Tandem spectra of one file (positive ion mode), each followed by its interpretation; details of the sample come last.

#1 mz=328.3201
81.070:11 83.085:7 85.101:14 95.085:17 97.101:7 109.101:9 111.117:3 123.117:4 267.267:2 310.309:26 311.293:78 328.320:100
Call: Likely NAE 18:0, CCCCCCCCCCCCCCCCCC(=O)NCCO or a close isomer (C20H41NO2, [M+H]+). Class: Organonitrogen compounds. (p = 0.82). Observed at 6.5 min.
Chance of each structure for C20H41NO2 [M+H]+: NAE 18:0, CCCCCCCCCCCCCCCCCC(=O)NCCO, p=0.82; other, p=0.18
Fragment ions: 81.070 C6H9+; 83.085 C6H11+; 85.101 C6H13+; 95.085 C7H11+; 97.101 C7H13+; 109.101 C8H13+; 123.117 C9H15+; 310.309 C20H40NO+ (loss of H2O); 311.293 C20H39O2+ (loss of NH3); 328.320 C20H42NO2+ (precursor)

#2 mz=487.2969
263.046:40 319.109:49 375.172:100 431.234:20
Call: [M+H]+ of C29H43O4P; best candidate, uncertain: CC(C)(C)c1cc2c(c(C(C)(C)C)c1)OP(=O)(O)Oc1c(cc(C(C)(C)C)cc1C(C)(C)C)C2. Class: Organic phosphoric acids and derivatives. (p = 0.54). Observed at 6.5 min.
Chance of each structure for C29H43O4P [M+H]+: CC(C)(C)c1cc2c(c(C(C)(C)C)c1)OP(=O)(O)Oc1c(cc(C(C)(C)C)cc1C(C)(C)C)C2, p=0.54; CC(C)(C)c1ccc2c(C(C)(C)C)c1Cc1c(C(C)(C)C)ccc(c1C(C)(C)C)OP(=O)(O)O2, p=0.04; COP1(=O)Oc2c(cc(C(C)(C)C)cc2C(C)(C)C)-c2cc(C(C)(C)C)cc(C(C)(C)C)c2O1, p=0.04; CC(C)(C)c1cc2c(c(C(C)(C)C)c1)Cc1c(cc(C(C)(C)C)cc1C(C)(C)C)OP(=O)(O)O2, p=0.04; other, p=0.34
Fragment ions: 263.046 C13H12O4P+; 319.109 C17H20O4P+; 375.172 C21H28O4P+; 431.234 C25H36O4P+ (loss of C4H8)

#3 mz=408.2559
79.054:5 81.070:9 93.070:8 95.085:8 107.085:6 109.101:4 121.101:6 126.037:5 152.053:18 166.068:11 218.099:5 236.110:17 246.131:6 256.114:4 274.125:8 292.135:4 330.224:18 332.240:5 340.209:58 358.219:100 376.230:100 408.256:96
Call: Best ion formula, uncertain: C23H38NO3S+. (p = 0.70). Observed at 6.5 min.
Fragment ions: 79.054 C6H7+; 81.070 C6H9+; 93.070 C7H9+; 95.085 C7H11+; 107.085 C8H11+; 109.101 C8H13+; 121.101 C9H13+; 126.037 C6H8NS+; 152.053 C8H10NS+; 166.068 C9H12NS+; 218.099 C13H16NS+; 236.110 C13H18NOS+; 246.131 C15H20NS+; 330.224 C21H32NS+ (loss of C2H6O3); 332.240 C21H34NS+ (loss of C2H4O3); 340.209 C22H30NS+ (loss of CH8O3); 358.219 C22H32NOS+ (loss of CH6O2); 376.230 C22H34NO2S+ (loss of CH4O); 408.256 C23H38NO3S+ (precursor)

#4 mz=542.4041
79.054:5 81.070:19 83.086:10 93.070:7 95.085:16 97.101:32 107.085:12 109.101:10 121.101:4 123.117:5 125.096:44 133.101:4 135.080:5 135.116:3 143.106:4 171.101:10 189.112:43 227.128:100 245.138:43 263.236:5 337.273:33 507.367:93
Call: Best ion formula, uncertain: C30H56NO7+. Observed at 6.6 min.
Fragment ions: 79.054 C6H7+; 81.070 C6H9+; 83.086 C6H11+; 93.070 C7H9+; 95.085 C7H11+; 97.101 C7H13+; 107.085 C8H11+; 109.101 C8H13+; 121.101 C9H13+; 123.117 C9H15+; 125.096 C8H13O+; 135.080 C9H11O+; 171.101 C9H15O3+; 189.112 C9H17O4+; 227.128 C12H19O4+; 245.138 C12H21O5+; 263.236 C18H31O+; 337.273 C21H37O3+; 507.367 C30H51O6+ (loss of H2O + NH3)

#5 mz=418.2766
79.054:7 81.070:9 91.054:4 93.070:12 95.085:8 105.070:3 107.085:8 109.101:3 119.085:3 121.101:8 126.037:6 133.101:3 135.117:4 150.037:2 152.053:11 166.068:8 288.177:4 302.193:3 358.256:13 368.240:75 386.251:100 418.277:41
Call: Best ion formula, uncertain: C25H40NO2S+. Another ion of the same compound would help confirm this. (p = 0.86). Observed at 6.6 min.
Fragment ions: 79.054 C6H7+; 81.070 C6H9+; 91.054 C7H7+; 93.070 C7H9+; 95.085 C7H11+; 107.085 C8H11+; 121.101 C9H13+; 126.037 C6H8NS+; 135.117 C10H15+; 152.053 C8H10NS+; 166.068 C9H12NS+; 358.256 C23H36NS+ (loss of C2H4O2); 368.240 C24H34NS+ (loss of CH6O2); 386.251 C24H36NOS+ (loss of CH4O); 418.277 C25H40NO2S+ (precursor)

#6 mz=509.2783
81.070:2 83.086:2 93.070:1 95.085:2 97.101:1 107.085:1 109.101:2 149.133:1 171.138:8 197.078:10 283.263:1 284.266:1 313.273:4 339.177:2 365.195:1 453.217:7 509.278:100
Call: Best ion formula, uncertain: C29H43NaO4P+. Another ion of the same compound would help confirm this. Observed at 6.6 min.

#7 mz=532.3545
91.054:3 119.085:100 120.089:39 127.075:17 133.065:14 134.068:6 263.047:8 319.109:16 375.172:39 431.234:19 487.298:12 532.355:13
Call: Precursor loses C2H7N to 487.298. Fragments with one fitting formula: 127.075 C7H11O2+, 119.085 C9H11+. Observed at 6.6 min.

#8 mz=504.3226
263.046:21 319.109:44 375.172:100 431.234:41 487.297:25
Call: [M+NH4]+ of C29H43O4P; best candidate, uncertain: CC(C)(C)c1cc2c(c(C(C)(C)C)c1)OP(=O)(O)Oc1c(cc(C(C)(C)C)cc1C(C)(C)C)C2. (p = 0.63). Observed at 6.6 min.
Chance of each structure for C29H43O4P [M+NH4]+: CC(C)(C)c1cc2c(c(C(C)(C)C)c1)OP(=O)(O)Oc1c(cc(C(C)(C)C)cc1C(C)(C)C)C2, p=0.63; other, p=0.37
Fragment ions: 263.046 C13H12O4P+; 319.109 C17H20O4P+; 375.172 C21H28O4P+; 431.234 C25H36O4P+ (loss of C4H11N); 487.297 C29H44O4P+ (loss of NH3)

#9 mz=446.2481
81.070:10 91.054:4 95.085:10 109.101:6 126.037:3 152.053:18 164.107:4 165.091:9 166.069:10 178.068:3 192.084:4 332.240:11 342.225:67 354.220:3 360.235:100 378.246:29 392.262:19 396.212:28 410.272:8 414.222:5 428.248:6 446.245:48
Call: Fragments with one fitting formula: 109.101 C8H13+, 95.085 C7H11+, 81.070 C6H9+. Observed at 6.7 min.

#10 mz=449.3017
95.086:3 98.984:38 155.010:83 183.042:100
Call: Best ion formula, uncertain: C23H46O6P+. Another ion of the same compound would help confirm this. (p = 0.90). Observed at 6.7 min.
Fragment ions: 98.984 H4O4P+; 155.010 C3H8O5P+; 183.042 C5H12O5P+

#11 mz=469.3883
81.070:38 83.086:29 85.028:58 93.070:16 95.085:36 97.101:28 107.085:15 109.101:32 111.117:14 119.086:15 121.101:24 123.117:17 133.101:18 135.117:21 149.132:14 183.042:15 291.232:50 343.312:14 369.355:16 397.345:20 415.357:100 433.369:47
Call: Best ion formula, uncertain: C28H53O5+. This scan alone may not settle the call. (p = 0.72). Observed at 6.7 min.
Fragment ions: 81.070 C6H9+; 83.086 C6H11+; 85.028 C4H5O2+; 93.070 C7H9+; 95.085 C7H11+; 97.101 C7H13+; 107.085 C8H11+; 109.101 C8H13+; 111.117 C8H15+; 119.086 C9H11+; 121.101 C9H13+; 123.117 C9H15+; 133.101 C10H13+; 135.117 C10H15+; 149.132 C11H17+; 397.345 C28H45O+ (loss of H8O4); 415.357 C28H47O2+ (loss of 3 H2O); 433.369 C28H49O3+ (loss of 2 H2O)

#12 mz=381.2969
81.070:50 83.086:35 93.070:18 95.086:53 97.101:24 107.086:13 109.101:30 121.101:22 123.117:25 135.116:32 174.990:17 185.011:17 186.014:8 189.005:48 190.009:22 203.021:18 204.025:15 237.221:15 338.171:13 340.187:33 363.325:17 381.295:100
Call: Fragments with one fitting formula: 135.116 C10H15+, 123.117 C9H15+, 121.101 C9H13+, 109.101 C8H13+, 107.086 C8H11+, 97.101 C7H13+, 95.086 C7H11+, 93.070 C7H9+, 83.086 C6H11+, 81.070 C6H9+. Observed at 6.8 min.

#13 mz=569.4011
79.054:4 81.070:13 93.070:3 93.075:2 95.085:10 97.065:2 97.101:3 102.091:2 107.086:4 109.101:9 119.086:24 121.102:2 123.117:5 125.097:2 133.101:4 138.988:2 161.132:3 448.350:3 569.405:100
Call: Best ion formula, uncertain: C30H58NaO8+. Another ion of the same compound would help confirm this. (p = 0.61). Observed at 6.8 min.
Fragment ions: 79.054 C6H7+; 81.070 C6H9+; 93.070 C7H9+; 95.085 C7H11+; 97.065 C6H9O+; 97.101 C7H13+; 107.086 C8H11+; 109.101 C8H13+; 119.086 C9H11+; 121.102 C9H13+; 123.117 C9H15+; 125.097 C8H13O+; 133.101 C10H13+; 138.988 C2H3O7+; 161.132 C12H17+; 569.405 C30H58NaO8+ (precursor)

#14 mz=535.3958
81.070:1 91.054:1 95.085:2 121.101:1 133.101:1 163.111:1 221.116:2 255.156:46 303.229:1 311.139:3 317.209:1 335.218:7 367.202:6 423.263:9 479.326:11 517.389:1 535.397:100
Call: Likely formula C30H56O6 ([M+Na]+, ion C30H56NaO6+). This scan alone may not settle the call. (p = 0.72). Observed at 6.8 min.
Fragment ions: 255.156 C12H24NaO4+; 335.218 C18H32NaO4+; 535.397 C30H56NaO6+ (precursor)

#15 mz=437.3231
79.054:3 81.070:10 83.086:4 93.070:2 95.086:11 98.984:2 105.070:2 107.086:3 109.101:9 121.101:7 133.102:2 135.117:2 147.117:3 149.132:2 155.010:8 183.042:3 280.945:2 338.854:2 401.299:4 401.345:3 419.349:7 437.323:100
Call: Best ion formula, uncertain: C24H46NaO5+. This scan alone may not settle the call. (p = 0.69). Observed at 6.8 min.
Chance of each structure for C24H46O5 [M+Na]+: 3-(12-hydroxydodecanoyloxy)dodecanoic acid, CCCCCCCCCC(CC(=O)O)OC(=O)CCCCCCCCCCCO, p=0.13; 2-(12-hydroxydodecanoyloxy)dodecanoic acid, CCCCCCCCCCC(OC(=O)CCCCCCCCCCCO)C(=O)O, p=0.06; other, p=0.81
Fragment ions: 79.054 C6H7+; 81.070 C6H9+; 83.086 C6H11+; 93.070 C7H9+; 95.086 C7H11+; 105.070 C8H9+; 107.086 C8H11+; 109.101 C8H13+; 121.101 C9H13+; 133.102 C10H13+; 135.117 C10H15+; 147.117 C11H15+; 149.132 C11H17+; 437.323 C24H46NaO5+ (precursor)

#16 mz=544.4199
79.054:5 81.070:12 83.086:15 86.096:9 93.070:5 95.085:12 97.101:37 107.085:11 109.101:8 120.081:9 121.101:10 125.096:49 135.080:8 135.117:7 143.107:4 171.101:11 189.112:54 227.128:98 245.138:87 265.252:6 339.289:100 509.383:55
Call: Best ion formula, uncertain: C30H58NO7+. Observed at 6.8 min.
Fragment ions: 79.054 C6H7+; 81.070 C6H9+; 83.086 C6H11+; 93.070 C7H9+; 95.085 C7H11+; 97.101 C7H13+; 107.085 C8H11+; 109.101 C8H13+; 121.101 C9H13+; 125.096 C8H13O+; 135.080 C9H11O+; 135.117 C10H15+; 143.107 C8H15O2+; 171.101 C9H15O3+; 189.112 C9H17O4+; 227.128 C12H19O4+; 245.138 C12H21O5+; 265.252 C18H33O+; 339.289 C21H39O3+; 509.383 C30H53O6+ (loss of H2O + NH3)

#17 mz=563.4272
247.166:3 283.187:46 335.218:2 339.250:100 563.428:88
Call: Best ion formula, uncertain: C32H60NaO6+. (p = 0.67). Observed at 6.9 min.
Fragment ions: 283.187 C14H28NaO4+; 339.250 C18H36NaO4+; 563.428 C32H60NaO6+ (precursor)

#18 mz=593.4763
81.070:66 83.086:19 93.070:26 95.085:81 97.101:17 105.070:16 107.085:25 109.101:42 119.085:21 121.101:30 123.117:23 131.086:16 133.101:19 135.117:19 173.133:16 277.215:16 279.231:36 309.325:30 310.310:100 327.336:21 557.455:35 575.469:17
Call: Best ion formula, uncertain: C36H65O6+. (p = 0.50). Observed at 6.9 min.
Fragment ions: 81.070 C6H9+; 83.086 C6H11+; 93.070 C7H9+; 95.085 C7H11+; 97.101 C7H13+; 105.070 C8H9+; 107.085 C8H11+; 109.101 C8H13+; 119.085 C9H11+; 121.101 C9H13+; 123.117 C9H15+; 131.086 C10H11+; 133.101 C10H13+; 135.117 C10H15+; 173.133 C13H17+; 277.215 C18H29O2+; 279.231 C18H31O2+; 557.455 C36H61O4+ (loss of 2 H2O)

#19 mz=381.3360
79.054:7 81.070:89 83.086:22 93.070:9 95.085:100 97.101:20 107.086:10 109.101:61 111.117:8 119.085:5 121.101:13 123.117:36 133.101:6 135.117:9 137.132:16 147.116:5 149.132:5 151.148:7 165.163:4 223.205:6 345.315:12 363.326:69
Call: A weak lead: FA 24:1;O2, C24H46O4, [M+H-H2O]+. (p = 0.67). Observed at 6.9 min.
Fragment ions: 79.054 C6H7+; 81.070 C6H9+; 83.086 C6H11+; 93.070 C7H9+; 95.085 C7H11+; 97.101 C7H13+; 107.086 C8H11+; 109.101 C8H13+; 111.117 C8H15+; 119.085 C9H11+; 121.101 C9H13+; 123.117 C9H15+; 133.101 C10H13+; 135.117 C10H15+; 137.132 C10H17+; 147.116 C11H15+; 149.132 C11H17+; 151.148 C11H19+; 165.163 C12H21+; 223.205 C15H27O+; 345.315 C24H41O+ (loss of 2 H2O); 363.326 C24H43O2+ (loss of H2O)

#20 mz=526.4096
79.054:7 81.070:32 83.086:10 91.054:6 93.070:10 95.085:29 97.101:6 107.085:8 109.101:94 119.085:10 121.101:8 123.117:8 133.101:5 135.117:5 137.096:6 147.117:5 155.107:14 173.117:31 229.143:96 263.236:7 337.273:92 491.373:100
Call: Likely formula C30H52O6 ([M+NH4]+, ion C30H56NO6+). Class: Glycerolipids. (p = 1.00). Observed at 6.9 min.
Fragment ions: 79.054 C6H7+; 81.070 C6H9+; 83.086 C6H11+; 91.054 C7H7+; 93.070 C7H9+; 95.085 C7H11+; 97.101 C7H13+; 107.085 C8H11+; 109.101 C8H13+; 119.085 C9H11+; 121.101 C9H13+; 123.117 C9H15+; 133.101 C10H13+; 135.117 C10H15+; 137.096 C9H13O+; 147.117 C11H15+; 155.107 C9H15O2+; 173.117 C9H17O3+; 229.143 C12H21O4+; 263.236 C18H31O+; 337.273 C21H37O3+; 491.373 C30H51O5+ (loss of H2O + NH3)

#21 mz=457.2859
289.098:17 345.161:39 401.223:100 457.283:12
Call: Likely formula C28H41O3P ([M+H]+, ion C28H42O3P+). (p = 0.71). Observed at 7.0 min.
Chance of each structure for C28H41O3P [M+H]+: CC(C)(C)c1cc(C(C)(C)C)c2op(O)oc3c(C(C)(C)C)cc(C(C)(C)C)cc3c2c1, p=0.27; other, p=0.73
Fragment ions: 289.098 C16H18O3P+; 345.161 C20H26O3P+; 401.223 C24H34O3P+ (loss of C4H8); 457.283 C28H42O3P+ (precursor)

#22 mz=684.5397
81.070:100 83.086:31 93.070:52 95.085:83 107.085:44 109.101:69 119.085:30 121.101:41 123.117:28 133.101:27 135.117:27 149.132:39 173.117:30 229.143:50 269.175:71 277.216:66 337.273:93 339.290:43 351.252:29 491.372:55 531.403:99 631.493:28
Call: Fragments with one fitting formula: 173.117 C9H17O3+, 149.132 C11H17+, 135.117 C10H15+, 133.101 C10H13+, 123.117 C9H15+, 121.101 C9H13+, 119.085 C9H11+, 109.101 C8H13+, 107.085 C8H11+, 95.085 C7H11+, 93.070 C7H9+, 83.086 C6H11+, 81.070 C6H9+. Observed at 7.0 min.

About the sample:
Source: Homo sapiens
Instrument: Q Exactive
Preparation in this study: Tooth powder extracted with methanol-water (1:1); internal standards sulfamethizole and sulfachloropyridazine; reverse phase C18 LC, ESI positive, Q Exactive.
Clinical group: no disease reported
Material: tooth powder
Extract: methanol-water (1:1)
Method: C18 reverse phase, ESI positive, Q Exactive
Dataset: phase2 1000 teeth
